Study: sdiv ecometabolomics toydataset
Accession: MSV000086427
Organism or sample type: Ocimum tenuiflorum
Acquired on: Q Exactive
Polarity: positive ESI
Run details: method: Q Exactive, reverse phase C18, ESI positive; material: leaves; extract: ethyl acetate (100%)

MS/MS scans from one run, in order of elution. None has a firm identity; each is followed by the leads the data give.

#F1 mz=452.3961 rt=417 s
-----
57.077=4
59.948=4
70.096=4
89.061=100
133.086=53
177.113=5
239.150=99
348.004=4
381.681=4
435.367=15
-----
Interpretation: [M+NH4]+ of C24H50O6; probably CCCCCCCCCCCCCCOCCOCCOCCOCCOCCO or a near isomer. Likely class: Organooxygen compounds.
Chance of each structure for C24H50O6 [M+NH4]+: CCCCCCCCCCCCCCOCCOCCOCCOCCOCCO: 0.74 | something else: 0.26
Peaks: 435.367 C24H51O6+ loss of NH3 | 239.150 C10H23O6+

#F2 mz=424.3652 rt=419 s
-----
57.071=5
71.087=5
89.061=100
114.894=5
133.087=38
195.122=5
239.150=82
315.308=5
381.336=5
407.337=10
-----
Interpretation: [M+NH4]+ of C22H46O6; probably Laureth-5, CCCCCCCCCCCCOCCOCCOCCOCCOCCO or a near isomer. Likely class: Organooxygen compounds.
Chance of each structure for C22H46O6 [M+NH4]+: Laureth-5, CCCCCCCCCCCCOCCOCCOCCOCCOCCO: 0.28 | CCCCCCCCCCC(C)OCCOCCOCCOCCOCCO: 0.17 | CCCCCCCCCC(CC)OCCOCCOCCOCCOCCO: 0.09 | CCCCCCCC(CCCC)OCCOCCOCCOCCOCCO: 0.04 | something else: 0.42
Peaks: 407.337 C22H47O6+ loss of NH3 | 239.150 C10H23O6+ | 57.071 C4H9+

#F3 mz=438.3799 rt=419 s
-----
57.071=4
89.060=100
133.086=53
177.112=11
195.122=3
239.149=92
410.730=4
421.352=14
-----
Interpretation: Ion C23H52NO6+, likely [M+NH4]+ of C23H48O6; structure open. Likely class: Organooxygen compounds.
Chance of each structure for C23H48O6 [M+NH4]+: 2-[2-[2-[2-(2-tridecoxyethoxy)ethoxy]ethoxy]ethoxy]ethanol, CCCCCCCCCCCCCOCCOCCOCCOCCOCCO: 0.13 | CCCCCCCCCCCC(C)OCCOCCOCCOCCOCCO (in silico): 0.08 | CCCCCCCC(CCCCC)OCCOCCOCCOCCOCCO: 0.03 | something else: 0.76
Peaks: 421.352 C23H49O6+ loss of NH3 | 239.149 C10H23O6+

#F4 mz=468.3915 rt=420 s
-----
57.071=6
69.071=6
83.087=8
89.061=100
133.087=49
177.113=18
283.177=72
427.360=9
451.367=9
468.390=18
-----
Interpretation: Ion C24H54NO7+, likely [M+NH4]+ of C24H50O7; structure open.
Chance of each structure for C24H50O7 [M+NH4]+: Hexaethylene glycol monododecyl ether, CCCCCCCCCCCCOCCOCCOCCOCCOCCOCCO: 0.14 | CCCCCCCCCCC(C)OCCOCCOCCOCCOCCOCCO (in silico): 0.10 | CC(C)CC(C)CC(CC(C)C)OCCOCCOCCOCCOCCOCCO: 0.05 | something else: 0.71
Peaks: 468.390 C24H54NO7+ (precursor) | 283.177 C12H27O7+ | 83.087 C6H11+ | 69.071 C5H9+ | 57.071 C4H9+

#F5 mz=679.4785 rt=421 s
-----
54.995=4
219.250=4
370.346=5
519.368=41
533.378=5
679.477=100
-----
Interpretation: Ion C37H68NaO9+, likely [M+Na]+ of C37H68O9; structure open. A better scan would help confirm this.
Peaks: 679.477 C37H68NaO9+ (precursor) | 519.368 C29H52NaO6+

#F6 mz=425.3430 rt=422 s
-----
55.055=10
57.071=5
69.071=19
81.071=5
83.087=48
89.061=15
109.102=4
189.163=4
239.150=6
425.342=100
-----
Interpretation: Ion C29H45O2+, likely [M+H]+ of C29H44O2; structure open. Likely class: Steroids and steroid derivatives.
Chance of each structure for C29H44O2 [M+H]+: CCC(C=CC(C)C1CCC2C3=C(CCC21C)C1(C)CCC(O)CC1=CC3=O)C(C)C: 0.25 | CCC(C=CC(C)C1CCC2C3=CC(=O)C4CC(=O)CCC4(C)C3CCC21C)C(C)C (in silico): 0.09 | something else: 0.66
Peaks: 425.342 C29H45O2+ (precursor) | 189.163 C14H21+ | 109.102 C8H13+ | 83.087 C6H11+ | 81.071 C6H9+ | 69.071 C5H9+ | 57.071 C4H9+ | 55.055 C4H7+

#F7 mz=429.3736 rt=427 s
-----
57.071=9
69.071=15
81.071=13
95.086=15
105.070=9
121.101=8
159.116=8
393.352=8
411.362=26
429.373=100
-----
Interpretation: [M+H]+ of C29H48O2; a weak lead is CCC(CCC(C)C1CCC2C3C(=O)C=C4CC(O)CCC4(C)C3CCC12C)C(C)C or something close to it. Likely class: Steroids and steroid derivatives.
Chance of each structure for C29H48O2 [M+H]+: CCC(CCC(C)C1CCC2C3C(=O)C=C4CC(O)CCC4(C)C3CCC12C)C(C)C: 0.46 | Stigmastane-3,6-dione, CCC(CCC(C)C1CCC2C3CC(=O)C4CC(=O)CCC4(C)C3CCC12C)C(C)C: 0.08 | CCC(CCC(C)C1CCC2C3C(C=O)=C4CC(O)CCC4(C)C3CCC12C)C(C)C: 0.04 | CCC(CCC(C)C1CCC2C3C(=O)C(=O)C4CCCCC4(C)C3CCC12C)C(C)C: 0.03 | something else: 0.39
Peaks: 429.373 C29H49O2+ (precursor) | 411.362 C29H47O+ loss of H2O | 393.352 C29H45+ loss of 2 H2O | 159.116 C12H15+ | 121.101 C9H13+ | 105.070 C8H9+ | 95.086 C7H11+ | 81.071 C6H9+ | 69.071 C5H9+ | 57.071 C4H9+

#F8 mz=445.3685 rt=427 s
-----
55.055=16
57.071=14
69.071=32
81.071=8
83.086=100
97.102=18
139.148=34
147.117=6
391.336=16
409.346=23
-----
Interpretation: Ion C29H49O3+, likely [M+H]+ of C29H48O3; structure open. Likely class: Steroids and steroid derivatives.
Chance of each structure for C29H48O3 [M+H]+: CCC(C=CC(C)C1CCC2C3CC(=O)C4CC(O)C(O)CC4(C)C3CCC12C)C(C)C: 0.15 | 24-ethylcholesta-7,22E-diene-3beta,5alpha,6beta-triol, CCC(C=CC(C)C1CCC2C3=CC(O)C4(O)CC(O)CCC4(C)C3CCC21C)C(C)C: 0.11 | CCC(C=CC(C)C1CCC2C3C(O)C4OC45CC(O)CCC5(C)C3CCC12C)C(C)C (in silico): 0.03 | something else: 0.71
Peaks: 409.346 C29H45O+ loss of 2 H2O | 391.336 C29H43+ loss of 3 H2O | 147.117 C11H15+ | 139.148 C10H19+ | 97.102 C7H13+ | 83.086 C6H11+ | 81.071 C6H9+ | 69.071 C5H9+ | 57.071 C4H9+ | 55.055 C4H7+

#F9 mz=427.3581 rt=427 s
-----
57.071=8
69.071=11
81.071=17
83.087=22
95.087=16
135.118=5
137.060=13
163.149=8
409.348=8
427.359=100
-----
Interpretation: Ion C29H47O2+, likely [M+H]+ of C29H46O2; structure open. Likely class: Steroids and steroid derivatives.
Chance of each structure for C29H46O2 [M+H]+: Stigmast-4-ene-3,6-dione, CCC(CCC(C)C1CCC2C3CC(=O)C4=CC(=O)CCC4(C)C3CCC12C)C(C)C: 0.36 | CCC(CCC(C)C1CCC2(C)C1CCC1C2CC(=O)C2=CC(=O)CCC21C)C(C)C: 0.08 | something else: 0.56
Peaks: 427.359 C29H47O2+ (precursor) | 409.348 C29H45O+ loss of H2O | 163.149 C12H19+ | 137.060 C8H9O2+ | 135.118 C10H15+ | 95.087 C7H11+ | 83.087 C6H11+ | 81.071 C6H9+ | 69.071 C5H9+ | 57.071 C4H9+

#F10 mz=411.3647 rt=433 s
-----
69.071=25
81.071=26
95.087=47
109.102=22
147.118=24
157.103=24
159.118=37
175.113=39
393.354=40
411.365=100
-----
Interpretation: Ion formula C29H47O+; adduct and structure open. Likely class: Steroids and steroid derivatives.
Peaks: 411.365 C29H47O+ (precursor) | 393.354 C29H45+ loss of H2O | 175.113 C12H15O+ | 159.118 C12H15+ | 147.118 C11H15+ | 109.102 C8H13+ | 81.071 C6H9+

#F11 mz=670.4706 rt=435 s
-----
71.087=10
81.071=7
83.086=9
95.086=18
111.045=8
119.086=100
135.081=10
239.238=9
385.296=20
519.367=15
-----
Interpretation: Ion C40H64NO7+, likely [M+NH4]+ of C40H60O7; structure open.
Peaks: 519.367 C31H51O6+ | 385.296 C22H41O5+ | 239.238 C16H31O+ | 135.081 C9H11O+ | 119.086 C9H11+ | 111.045 C6H7O2+ | 95.086 C7H11+ | 83.086 C6H11+ | 81.071 C6H9+ | 71.087 C5H11+

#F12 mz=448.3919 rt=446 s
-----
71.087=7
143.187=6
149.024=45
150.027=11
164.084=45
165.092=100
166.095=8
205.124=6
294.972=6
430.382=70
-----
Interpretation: Precursor loses H2O to 430.382. Tentative formulas, best first: C25H55NO3P+ (62% of fragment height).

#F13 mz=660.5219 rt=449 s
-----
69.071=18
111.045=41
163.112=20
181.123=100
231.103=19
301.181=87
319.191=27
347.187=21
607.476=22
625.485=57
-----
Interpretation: Tentative composition C40H70NO6+.
Chance of each structure for C40H66O6 [M+NH4]+: Cc1c(C)c2c(c(C)c1OCC(=O)CC(CCC(=O)C(C)C)C(=O)O)CCC(C)(CCCC(C)CCCC(C)CCCC(C)C)O2: 0.11 | something else: 0.89
Peaks: 625.485 C40H65O5+ loss of H2O + NH3 | 607.476 C40H63O4+ loss of 2 H2O + NH3 | 347.187 C20H27O5+ | 319.191 C19H27O4+ | 301.181 C19H25O3+ | 231.103 C14H15O3+ | 181.123 C11H17O2+ | 163.112 C11H15O+ | 111.045 C6H7O2+ | 69.071 C5H9+

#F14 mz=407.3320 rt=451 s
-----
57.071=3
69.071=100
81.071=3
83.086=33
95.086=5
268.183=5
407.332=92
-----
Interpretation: Tentative composition C29H43O+.
Chance of each structure: CC(=CC(C)C1CCC2=C3C=CC4=CC(=O)CCC4(C)C3CCC21C)C(C)C(C)C as [M+H]+: 0.40 | stigmasta-4,6,8(14),22-tetraen-3-one, CCC(C=CC(C)C1CCC2=C3C=CC4=CC(=O)CCC4(C)C3CCC21C)C(C)C as [M+H]+: 0.05 | COC1C=C2C(=CCC3(C)C2CCC3C(C)C=CC(C)C(C)C)C2(C)CCC(O)CC12O as [M+H-2H2O]+: 0.04 | something else: 0.51
Peaks: 407.332 C29H43O+ (precursor) | 95.086 C7H11+ | 83.086 C6H11+ | 69.071 C5H9+

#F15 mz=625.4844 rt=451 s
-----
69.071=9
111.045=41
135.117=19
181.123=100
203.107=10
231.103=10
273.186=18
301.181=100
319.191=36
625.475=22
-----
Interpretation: Tentative composition C40H65O5+.
Peaks: 319.191 C19H27O4+ | 301.181 C19H25O3+ | 273.186 C18H25O2+ | 231.103 C14H15O3+ | 203.107 C13H15O2+ | 181.123 C11H17O2+ | 135.117 C10H15+ | 111.045 C6H7O2+ | 69.071 C5H9+
